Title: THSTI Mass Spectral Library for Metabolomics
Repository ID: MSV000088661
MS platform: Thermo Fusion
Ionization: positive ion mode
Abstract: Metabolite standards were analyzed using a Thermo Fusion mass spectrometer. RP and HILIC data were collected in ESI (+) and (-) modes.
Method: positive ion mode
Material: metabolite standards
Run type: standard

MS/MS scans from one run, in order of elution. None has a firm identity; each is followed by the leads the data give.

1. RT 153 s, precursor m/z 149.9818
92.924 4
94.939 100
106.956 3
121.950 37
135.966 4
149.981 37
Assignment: Reads as inorganic or metal-containing ion.

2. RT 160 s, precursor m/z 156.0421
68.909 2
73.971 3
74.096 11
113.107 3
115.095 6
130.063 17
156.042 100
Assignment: Best ion formula, uncertain: C5H11KNO2+. This ion alone may not settle the call.

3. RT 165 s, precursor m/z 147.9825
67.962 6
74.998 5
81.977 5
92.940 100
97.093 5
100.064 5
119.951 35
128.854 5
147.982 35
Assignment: Reads as inorganic or metal-containing ion.

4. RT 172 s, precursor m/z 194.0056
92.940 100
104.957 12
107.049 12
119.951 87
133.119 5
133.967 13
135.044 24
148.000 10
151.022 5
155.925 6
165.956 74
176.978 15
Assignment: Reads as inorganic or metal-containing ion.

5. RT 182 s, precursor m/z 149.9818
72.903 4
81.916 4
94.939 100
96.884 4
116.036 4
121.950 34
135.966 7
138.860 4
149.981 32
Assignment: Reads as inorganic or metal-containing ion.

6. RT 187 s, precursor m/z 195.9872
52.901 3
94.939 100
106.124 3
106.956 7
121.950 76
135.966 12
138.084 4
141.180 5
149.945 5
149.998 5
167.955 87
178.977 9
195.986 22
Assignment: Reads as inorganic or metal-containing ion.

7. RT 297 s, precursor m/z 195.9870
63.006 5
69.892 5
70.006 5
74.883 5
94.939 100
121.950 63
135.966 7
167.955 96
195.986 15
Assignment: Reads as inorganic or metal-containing ion.

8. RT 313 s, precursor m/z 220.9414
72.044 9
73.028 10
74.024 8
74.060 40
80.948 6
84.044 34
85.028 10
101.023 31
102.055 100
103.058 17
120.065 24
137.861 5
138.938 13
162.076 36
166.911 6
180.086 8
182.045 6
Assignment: No confident formula. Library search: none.

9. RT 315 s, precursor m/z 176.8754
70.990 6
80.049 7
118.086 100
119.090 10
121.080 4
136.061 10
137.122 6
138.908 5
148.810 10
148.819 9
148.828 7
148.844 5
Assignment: No confident formula. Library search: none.

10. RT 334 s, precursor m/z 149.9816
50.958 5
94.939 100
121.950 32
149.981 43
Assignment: Reads as inorganic or metal-containing ion. A better scan would help confirm this.

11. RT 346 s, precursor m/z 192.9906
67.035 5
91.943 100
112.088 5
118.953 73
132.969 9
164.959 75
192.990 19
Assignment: Reads as inorganic or metal-containing ion.

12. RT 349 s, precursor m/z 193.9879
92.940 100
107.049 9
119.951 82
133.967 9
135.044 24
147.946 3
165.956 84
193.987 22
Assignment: Reads as inorganic or metal-containing ion.

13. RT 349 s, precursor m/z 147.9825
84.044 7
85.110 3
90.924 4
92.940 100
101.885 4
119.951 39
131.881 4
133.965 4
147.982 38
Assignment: Likely iron adduct ion: FeC4H7NNa+.

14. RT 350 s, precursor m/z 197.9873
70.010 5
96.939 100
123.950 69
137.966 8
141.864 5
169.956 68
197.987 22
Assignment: Reads as inorganic or metal-containing ion.

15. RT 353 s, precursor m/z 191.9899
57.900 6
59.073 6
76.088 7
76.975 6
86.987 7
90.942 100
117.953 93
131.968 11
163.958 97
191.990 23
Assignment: Reads as inorganic or metal-containing ion.

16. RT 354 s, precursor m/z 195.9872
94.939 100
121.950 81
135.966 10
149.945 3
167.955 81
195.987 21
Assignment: Reads as inorganic or metal-containing ion.

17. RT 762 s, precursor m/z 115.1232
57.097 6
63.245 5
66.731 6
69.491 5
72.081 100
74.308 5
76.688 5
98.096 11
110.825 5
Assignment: The ion is C6H15N2+.
Assigned peaks: m/z 98.096 C6H12N+ loss of NH3; m/z 72.081 C4H10N+ loss of C2H5N
